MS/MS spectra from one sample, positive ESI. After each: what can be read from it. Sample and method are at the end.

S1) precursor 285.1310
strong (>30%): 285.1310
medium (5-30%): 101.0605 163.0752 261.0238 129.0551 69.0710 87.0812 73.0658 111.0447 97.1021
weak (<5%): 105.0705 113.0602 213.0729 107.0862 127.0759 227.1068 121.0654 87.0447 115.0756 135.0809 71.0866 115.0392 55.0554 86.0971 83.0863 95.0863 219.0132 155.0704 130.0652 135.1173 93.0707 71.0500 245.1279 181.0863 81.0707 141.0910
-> By mass alone: 135.1173 C10H15+, 130.0652 C9H8N+, 121.0654 C8H9O+, 115.0392 C5H7O3+, 107.0862 C8H11+, 105.0705 C8H9+, 101.0605 C5H9O2+, 97.1021 C7H13+, 95.0863 C7H11+, 93.0707 C7H9+, 87.0812 C5H11O+, 87.0447 C4H7O2+, 86.0971 C5H12N+, 83.0863 C6H11+, 81.0707 C6H9+, 73.0658 C4H9O+, 71.0866 C5H11+, 71.0500 C4H7O+, 69.0710 C5H9+. No formula scored well. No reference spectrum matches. Retention 386 s.

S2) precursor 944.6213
strong (>30%): 446.2900 428.2796 [C26H38NO4+] 335.2370 [C24H31O+] 410.2690 [C26H36NO3+]
medium (5-30%): 447.2931 429.2824 464.3005 353.2473 411.2719 336.2403 317.2267 [C24H29+] 371.2575 328.1905 [C20H26NO3+]
weak (<5%): 465.3047 227.1433 253.1585 302.1744 448.2938 354.2510 502.2477 486.2825 339.2896 76.0403
-> Tentatively 7-oxo-glycodeoxycholate, CC(CCC(=O)NCC(=O)O)C1CCC2C3C(=O)CC4CC(O)CCC4(C)C3CC(O)C12C (C26H41NO6, [2M+NH4]+). Likely class: Steroids and steroid derivatives. This ion alone may not settle the call. (p = 0.56). Retention 385 s.

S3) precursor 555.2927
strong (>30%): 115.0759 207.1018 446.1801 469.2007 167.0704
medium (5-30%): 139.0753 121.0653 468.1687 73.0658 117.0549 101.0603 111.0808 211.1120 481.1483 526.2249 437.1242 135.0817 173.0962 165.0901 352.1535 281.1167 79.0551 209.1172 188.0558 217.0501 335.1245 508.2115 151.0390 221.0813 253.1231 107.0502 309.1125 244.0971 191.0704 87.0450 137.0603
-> By mass alone: 135.0817 C9H11O+, 117.0549 C5H9O3+, 107.0502 C7H7O+, 101.0603 C5H9O2+, 87.0450 C4H7O2+, 79.0551 C6H7+, 73.0658 C4H9O+. No formula scored well. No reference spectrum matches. Retention 384 s.

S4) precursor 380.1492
strong (>30%): 101.0604 [C5H9O2+] 121.0653 [C8H9O+] 105.0707 [C8H9+] 118.0326 73.0659 [C4H9O+] 353.0650 139.0393 [C7H7O3+] 139.0757 [C8H11O2+] 239.1063 [C16H15O2+] 334.1421 117.0552 [C5H9O3+] 165.0911 [C10H13O2+] 262.1104 115.0758 [C6H11O2+] 322.1387 211.1124 [C15H15O+] 181.0866 [C10H13O3+] 304.1337 [C20H18NO2+ (loss of C2H4O3)]
medium (5-30%): 318.1477 185.1332 [C14H17+] 143.0710 [C7H11O3+] 120.0813 [C8H10N+] 380.1474 [C22H22NO5+ precursor] 107.0497 [C7H7O+] 336.1603 [C21H22NO3+ (loss of CO2)] 163.0750 [C10H11O2+] 251.1064 [C17H15O2+] 202.1081 86.0972 [C5H12N+] 69.0708 [C5H9+] 332.1281 [C21H18NO3+ (loss of CH4O2)] 263.1087 [C18H15O2+] 129.0550 [C6H9O3+] 97.1018 [C7H13+] 124.0400 [C6H6NO2+] 95.0864 [C7H11+]
-> Best ion formula, uncertain: C22H22NO5+. May be an in-source fragment. (p = 0.77). Retention 387 s.

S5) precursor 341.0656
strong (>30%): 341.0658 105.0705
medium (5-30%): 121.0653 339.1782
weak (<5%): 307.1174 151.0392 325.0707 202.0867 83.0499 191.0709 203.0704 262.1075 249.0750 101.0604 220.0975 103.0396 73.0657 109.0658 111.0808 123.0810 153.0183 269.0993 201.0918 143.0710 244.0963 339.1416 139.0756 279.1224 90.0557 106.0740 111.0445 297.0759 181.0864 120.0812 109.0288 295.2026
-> By mass alone: 109.0658 C7H9O+, 105.0705 C8H9+, 103.0396 C4H7O3+, 101.0604 C5H9O2+, 83.0499 C5H7O+, 73.0657 C4H9O+. No formula scored well. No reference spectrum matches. Retention 386 s.

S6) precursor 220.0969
strong (>30%): 146.0603 [C9H8NO+ (loss of C3H6O2)]
medium (5-30%): 174.0552 [C10H8NO2+ (loss of C2H6O)] 159.1169 147.0636 205.1590 121.0289 [C7H5O2+ (loss of C5H9NO)] 101.0605 [C5H9O2+]
weak (<5%): 73.0658 [C4H9O+] 109.0290 [C6H5O2+] 135.1172 91.0550 105.0705 193.0498 175.0591 220.0971 [C12H14NO3+ precursor]
-> Best ion formula, uncertain: C12H14NO3+. (p = 0.75). Retention 387 s.

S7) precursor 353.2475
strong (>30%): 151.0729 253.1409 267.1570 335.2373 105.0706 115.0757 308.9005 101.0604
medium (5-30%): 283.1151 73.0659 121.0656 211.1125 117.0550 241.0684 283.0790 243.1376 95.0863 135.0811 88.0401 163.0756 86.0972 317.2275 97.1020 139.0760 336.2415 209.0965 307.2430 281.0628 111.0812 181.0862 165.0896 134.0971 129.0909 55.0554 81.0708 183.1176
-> Precursor loses H2O to 335.2373, 2 H2O to 317.2275, CH2O2 to 307.2430. By mass alone: 135.0811 C9H11O+, 134.0971 C9H12N+, 121.0656 C8H9O+, 117.0550 C5H9O3+, 111.0812 C7H11O+, 105.0706 C8H9+, 101.0604 C5H9O2+, 97.1020 C7H13+, 95.0863 C7H11+, 88.0401 C3H6NO2+, 86.0972 C5H12N+, 81.0708 C6H9+, 73.0659 C4H9O+. No formula scored well. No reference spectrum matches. Retention 387 s.

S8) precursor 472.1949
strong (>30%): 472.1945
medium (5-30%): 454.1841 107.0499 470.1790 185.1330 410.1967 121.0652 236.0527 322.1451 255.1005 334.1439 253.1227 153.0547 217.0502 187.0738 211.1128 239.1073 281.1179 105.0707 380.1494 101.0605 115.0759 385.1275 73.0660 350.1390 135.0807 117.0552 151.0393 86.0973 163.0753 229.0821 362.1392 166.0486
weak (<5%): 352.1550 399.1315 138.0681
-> Candidate ion formulas, none certain: C23H31NNaO8+, score 0.54. The first would be C23H31NO8 as [M+Na]+. Assuming C23H31NNaO8+: peaks explained: 454.1841 C23H29NNaO7+, 410.1967 C22H29NNaO5+, 322.1451 C20H20NO3+, 281.1179 C18H17O3+, 255.1005 C14H16NaO3+, 253.1227 C17H17O2+, 239.1073 C16H15O2+, 236.0527 C9H11NNaO5+, 217.0502 C12H9O4+, 211.1128 C15H15O+, 187.0738 C10H12NaO2+, 185.1330 C14H17+, 166.0486 C6H9NNaO3+, 163.0753 C10H11O2+, 153.0547 C8H9O3+, 151.0393 C8H7O3+, 135.0807 C9H11O+, 121.0652 C8H9O+, 117.0552 C5H9O3+, 115.0759 C6H11O2+, 107.0499 C7H7O+, 105.0707 C8H9+, 101.0605 C5H9O2+, 86.0973 C5H12N+, 73.0660 C4H9O+. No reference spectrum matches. Retention 387 s.

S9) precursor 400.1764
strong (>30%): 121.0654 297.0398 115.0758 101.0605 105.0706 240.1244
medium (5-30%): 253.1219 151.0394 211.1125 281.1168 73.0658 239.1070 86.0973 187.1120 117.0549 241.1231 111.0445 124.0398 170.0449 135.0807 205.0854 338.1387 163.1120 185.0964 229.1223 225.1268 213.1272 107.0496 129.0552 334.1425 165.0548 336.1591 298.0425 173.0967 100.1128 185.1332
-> By mass alone: 121.0654 C8H9O+, 117.0549 C5H9O3+, 105.0706 C8H9+, 101.0605 C5H9O2+, 100.1128 C6H14N+, 86.0973 C5H12N+, 73.0658 C4H9O+. Candidate ion formulas, none certain: C22H26NO6+, score 0.40. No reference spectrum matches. Retention 384 s.

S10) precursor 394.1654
strong (>30%): 149.0235 [C8H5O3+] 377.0652 263.1071 [C18H15O2+] 334.1443 [C21H20NO3+ (loss of C2H4O2)] 316.1326 [C21H18NO2+ (loss of C2H6O3)] 150.0271 336.1602 [C21H22NO3+ (loss of C2H2O2)] 121.0652 [C8H9O+] 332.1278 [C21H18NO3+ (loss of C2H6O2)] 304.1330 [C20H18NO2+ (loss of C3H6O3)] 318.1490 [C21H20NO2+ (loss of C2H4O3)] 101.0606 [C5H9O2+] 115.0758 [C6H11O2+] 211.1120 [C15H15O+] 105.0704 [C8H9+] 364.1555 [C22H22NO4+ (loss of CH2O)] 235.1117 [C17H15O+]
medium (5-30%): 239.1069 [C16H15O2+] 117.0551 [C5H9O3+] 143.0704 [C7H11O3+] 120.0813 [C8H10N+] 346.1460 [C22H20NO3+ (loss of CH4O2)] 308.1641 [C20H22NO2+ (loss of C3H2O3)] 183.1177 [C14H15+] 267.1371 209.1183 [C12H17O3+] 288.1377 [C20H18NO+] 139.0758 [C8H11O2+] 378.0697 319.1578 [C21H21NO2+•] 73.0659 [C4H9O+] 155.0703 [C8H11O3+] 71.0868 [C5H11+] 362.1395 [C22H20NO4+ (loss of CH4O)] 209.0973 [C15H13O+] 335.1499
-> Best ion formula, uncertain: C23H24NO5+. This ion alone may not settle the call. (p = 0.55). Retention 385 s.

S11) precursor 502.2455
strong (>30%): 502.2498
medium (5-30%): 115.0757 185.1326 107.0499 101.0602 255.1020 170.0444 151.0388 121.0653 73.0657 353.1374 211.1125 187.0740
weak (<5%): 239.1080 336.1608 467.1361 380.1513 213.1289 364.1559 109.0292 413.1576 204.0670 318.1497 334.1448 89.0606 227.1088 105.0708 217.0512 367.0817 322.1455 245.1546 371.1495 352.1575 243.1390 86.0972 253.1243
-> By mass alone: 109.0292 C6H5O2+, 107.0499 C7H7O+, 105.0708 C8H9+, 101.0602 C5H9O2+, 89.0606 C4H9O2+, 86.0972 C5H12N+, 73.0657 C4H9O+. No formula scored well. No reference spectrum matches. Retention 387 s.

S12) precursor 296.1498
strong (>30%): 261.1123 [C15H17O4+ (loss of H2O + NH3)] 243.1017 [C15H15O3+ (loss of 2 H2O + NH3)] 121.0654 [C8H9O+] 120.0813 [C8H10N+]
medium (5-30%): 138.0553 [C7H8NO2+] 109.0290 [C6H5O2+] 143.0707 [C7H11O3+] 181.0865 [C10H13O3+] 262.1151 86.0974 [C5H12N+] 251.1393 219.1748 125.0602 [C7H9O2+] 105.0707 [C8H9+] 135.0809 [C9H11O+] 244.1054 139.0758 [C8H11O2+] 152.1070 [C9H14NO+] 163.0761 [C10H11O2+] 197.1166 225.1098 101.0605 [C5H9O2+] 279.1235 [C15H19O5+ (loss of NH3)] 73.0659 [C4H9O+] 219.1024 [C13H15O3+ (loss of C2H7NO2)] 81.0709 [C6H9+] 115.0761 [C6H11O2+] 165.0913 [C10H13O2+] 137.0601 [C8H9O2+] 220.1779 91.0552 [C7H7+] 153.0547 [C8H9O3+] 107.0861 [C8H11+] 121.1016 [C9H13+] 203.0708 [C12H11O3+ (loss of C3H11NO2)]
weak (<5%): 69.0709 [C5H9+]
-> Best ion formula, uncertain: C15H22NO5+. (p = 0.84). Retention 384 s.

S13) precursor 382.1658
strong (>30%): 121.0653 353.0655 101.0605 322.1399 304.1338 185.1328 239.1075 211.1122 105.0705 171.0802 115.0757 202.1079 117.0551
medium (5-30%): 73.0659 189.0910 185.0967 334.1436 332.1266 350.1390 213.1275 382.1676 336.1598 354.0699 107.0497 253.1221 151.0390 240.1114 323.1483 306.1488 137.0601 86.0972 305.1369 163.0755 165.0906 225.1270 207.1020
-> By mass alone: 117.0551 C5H9O3+, 107.0497 C7H7O+, 105.0705 C8H9+, 101.0605 C5H9O2+, 86.0972 C5H12N+, 73.0659 C4H9O+. No formula scored well. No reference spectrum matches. Retention 384 s.

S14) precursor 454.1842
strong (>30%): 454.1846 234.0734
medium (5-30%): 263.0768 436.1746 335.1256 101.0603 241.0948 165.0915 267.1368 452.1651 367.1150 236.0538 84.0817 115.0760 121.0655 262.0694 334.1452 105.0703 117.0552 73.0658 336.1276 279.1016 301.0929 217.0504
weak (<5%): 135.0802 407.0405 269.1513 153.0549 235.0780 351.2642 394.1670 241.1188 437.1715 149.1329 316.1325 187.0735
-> Precursor loses H2O to 436.1746. Candidate ion formulas, none certain: C23H29NNaO7+, score 0.71. The first would be C23H29NO7 as [M+Na]+. Assuming C23H29NNaO7+: fragments: 436.1746 C23H27NNaO6+, 394.1670 C23H24NO5+, 367.1150 C19H20NaO6+, 335.1256 C19H20NaO4+, 334.1452 C21H20NO3+, 269.1513 C16H22NaO2+, 267.1368 C16H20NaO2+, 262.0694 C11H13NNaO5+, 236.0538 C9H11NNaO5+, 234.0734 C10H13NNaO4+, 217.0504 C12H9O4+, 187.0735 C10H12NaO2+, 165.0915 C10H13O2+, 153.0549 C8H9O3+, 149.1329 C11H17+, 135.0802 C9H11O+, 121.0655 C8H9O+, 117.0552 C5H9O3+, 115.0760 C6H11O2+, 105.0703 C8H9+, 101.0603 C5H9O2+, 84.0817 C5H10N+, 73.0658 C4H9O+. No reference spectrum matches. Retention 387 s.

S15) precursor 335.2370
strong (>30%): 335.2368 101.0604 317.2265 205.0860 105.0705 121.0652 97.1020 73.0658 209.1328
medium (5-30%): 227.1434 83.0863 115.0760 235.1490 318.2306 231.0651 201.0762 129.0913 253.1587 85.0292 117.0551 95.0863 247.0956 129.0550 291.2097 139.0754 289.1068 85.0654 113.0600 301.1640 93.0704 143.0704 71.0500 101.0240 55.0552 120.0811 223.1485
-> Precursor loses H2O to 317.2265. By mass alone: 120.0811 C8H10N+, 117.0551 C5H9O3+, 115.0760 C6H11O2+, 105.0705 C8H9+, 101.0604 C5H9O2+, 101.0240 C4H5O3+, 97.1020 C7H13+, 95.0863 C7H11+, 93.0704 C7H9+, 85.0654 C5H9O+, 85.0292 C4H5O2+, 83.0863 C6H11+, 73.0658 C4H9O+, 71.0500 C4H7O+, 55.0552 C4H7+. No formula scored well. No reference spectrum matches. Retention 386 s.

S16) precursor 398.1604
strong (>30%): 121.0653 [C8H9O+] 297.0394 [C16H9O6+] 338.1384 [C20H20NO4+ (loss of C2H4O2)] 240.1245 [C12H18NO4+] 336.1607 [C21H22NO3+ (loss of CH2O3)] 101.0604 [C5H9O2+] 211.1123 [C15H15O+] 227.1072 [C15H15O2+] 124.0398 [C6H6NO2+] 334.1424 [C18H22O6+•] 239.1063 [C16H15O2+] 352.1552 [C21H22NO4+ (loss of CH2O2)]
medium (5-30%): 253.1220 [C17H17O2+] 310.1446 [C19H20NO3+ (loss of C3H4O3)] 84.0452 [C4H6NO+] 105.0705 [C8H9+] 170.0450 [C7H8NO4+] 355.1560 [C21H23O5+ (loss of HNCO)] 318.1498 [C21H20NO2+ (loss of CH4O4)] 255.1027 [C16H15O3+] 209.0971 [C15H13O+] 213.1283 [C15H17O+] 199.1126 [C14H15O+] 251.1078 [C17H15O2+] 115.0753 [C6H11O2+] 205.0854 [C12H13O3+] 325.0886 325.1265 217.0499 [C12H9O4+] 183.1174 [C14H15+] 241.1230 [C16H17O2+] 398.1575 [C22H24NO6+ precursor] 175.0755 [C11H11O2+] 73.0657 [C4H9O+] 269.1171 [C17H17O3+] 241.0857 [C15H13O3+]
-> Best ion formula, uncertain: C22H24NO6+. (p = 0.60). Retention 385 s.

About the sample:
Organism or sample type: Fusarium fujikuroi
Acquired on: Q Exactive
Material: culture extract
Medium: low-nitrogen ICI medium (6 mM NH4NO3)
Treatment: unconditioned medium control
Data set: Fusarium
Keywords: Co-Culture 10% ICI 100% ICI
